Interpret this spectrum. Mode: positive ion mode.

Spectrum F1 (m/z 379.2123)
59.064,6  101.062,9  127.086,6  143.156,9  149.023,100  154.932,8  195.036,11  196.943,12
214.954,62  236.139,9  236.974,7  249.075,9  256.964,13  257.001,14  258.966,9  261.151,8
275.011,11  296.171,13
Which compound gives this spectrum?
Tentative composition C21H31O6+. Observed at 0.1 min.

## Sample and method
Organism or sample type: Homo sapiens
This injection: method: QTOF positive mode; material: white subcutaneous adipose tissue
Study: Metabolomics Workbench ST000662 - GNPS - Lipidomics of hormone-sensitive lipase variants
